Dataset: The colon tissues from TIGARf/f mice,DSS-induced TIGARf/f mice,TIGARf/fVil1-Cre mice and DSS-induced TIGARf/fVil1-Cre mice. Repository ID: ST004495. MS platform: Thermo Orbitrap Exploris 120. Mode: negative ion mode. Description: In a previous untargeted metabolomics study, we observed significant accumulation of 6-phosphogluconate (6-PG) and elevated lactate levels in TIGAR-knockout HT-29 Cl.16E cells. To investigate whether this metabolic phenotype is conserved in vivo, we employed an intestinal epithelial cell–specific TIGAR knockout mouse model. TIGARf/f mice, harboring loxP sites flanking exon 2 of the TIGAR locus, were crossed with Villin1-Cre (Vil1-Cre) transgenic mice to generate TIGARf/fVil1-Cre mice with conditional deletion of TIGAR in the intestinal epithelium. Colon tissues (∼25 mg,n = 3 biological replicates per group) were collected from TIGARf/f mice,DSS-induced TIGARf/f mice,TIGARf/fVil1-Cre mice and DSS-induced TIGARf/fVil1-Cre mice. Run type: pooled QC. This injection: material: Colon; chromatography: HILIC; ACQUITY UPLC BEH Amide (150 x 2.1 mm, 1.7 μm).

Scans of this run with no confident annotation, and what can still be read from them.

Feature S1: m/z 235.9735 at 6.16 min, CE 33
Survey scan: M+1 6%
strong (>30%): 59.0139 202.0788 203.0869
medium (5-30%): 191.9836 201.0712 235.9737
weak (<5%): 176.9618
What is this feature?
Neutral losses: CO2 to 191.9836.

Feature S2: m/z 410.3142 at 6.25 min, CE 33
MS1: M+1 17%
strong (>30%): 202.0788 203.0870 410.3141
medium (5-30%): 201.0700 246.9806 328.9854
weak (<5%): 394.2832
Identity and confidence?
Tentative composition C28H41O2-. What was isolated is the M+1 isotope of that ion.

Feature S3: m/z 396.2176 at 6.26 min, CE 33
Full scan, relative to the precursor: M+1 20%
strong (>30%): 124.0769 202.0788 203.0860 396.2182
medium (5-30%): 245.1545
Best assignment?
Ranked ion formulas (unconfirmed): C24H30NO4- (score 0.89, explains 68%). Top candidate: [M-H]- of C24H31NO4. If C24H30NO4-: assigned ions: 245.1545 C16H21O2-, 124.0769 C7H10NO-.

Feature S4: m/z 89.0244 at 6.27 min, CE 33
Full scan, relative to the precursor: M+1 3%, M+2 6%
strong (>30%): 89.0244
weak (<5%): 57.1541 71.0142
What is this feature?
Ion C3H5O3-, likely [M-H]- of C3H6O3; structure open. A better scan would help confirm this. Confidence 0.83.
Peaks: 89.0244: C3H5O3- (precursor) | 71.0142: C3H3O2- loss of H2O
Candidates for C3H6O3 [M-H]-, with the chance of each: 2-(hydroxymethyl)oxiran-2-ol, OCC1(O)CO1 (25%) | Glyceraldehyde, O=CC(O)CO (12%) | 3-(hydroxymethyl)oxiran-2-ol, OCC1OC1O (12%) | something else (51%)

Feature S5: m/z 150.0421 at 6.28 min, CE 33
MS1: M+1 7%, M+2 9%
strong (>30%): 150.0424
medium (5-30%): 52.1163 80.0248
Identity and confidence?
Ion C5H4N5O-, likely [M-H]- of C5H5N5O; structure open. A better scan would help confirm this. Confidence 0.82.
Peaks: 150.0424: C5H4N5O- (precursor) | 80.0248: C3H2N3- loss of C2H2N2O
Candidates for C5H5N5O [M-H]-, with the chance of each: 8-Oxo-adenine, Nc1ncnc2nc(O)[nH]c12 (18%) | guanine, Nc1nc(O)c2[nH]cnc2n1 (3%) | something else (79%)

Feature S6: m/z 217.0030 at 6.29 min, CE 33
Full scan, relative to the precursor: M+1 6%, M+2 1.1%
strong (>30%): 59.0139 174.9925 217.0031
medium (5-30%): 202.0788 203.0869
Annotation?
Ranked ion formulas (unconfirmed): C4H11O6P2- (score 0.23, explains 69%). Neutral losses: C2H2O to 174.9925. By mass alone: 59.0139 C2H3O2-.

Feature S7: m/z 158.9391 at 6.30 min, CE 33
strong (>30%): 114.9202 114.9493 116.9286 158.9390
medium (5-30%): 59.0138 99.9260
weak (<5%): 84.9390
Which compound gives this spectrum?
Reads as inorganic or metal-containing ion. Confidence 0.80. The spectrum may be mixed.

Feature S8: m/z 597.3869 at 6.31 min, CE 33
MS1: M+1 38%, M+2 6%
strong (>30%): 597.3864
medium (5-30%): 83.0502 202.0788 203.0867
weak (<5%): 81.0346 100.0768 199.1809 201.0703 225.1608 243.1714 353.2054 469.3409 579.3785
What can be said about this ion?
Ranked ion formulas (unconfirmed): C28H58N2O9P- (score 0.17, explains 79%). By mass alone: 100.0768 C5H10NO-, 83.0502 C5H7O-, 81.0346 C5H5O-.
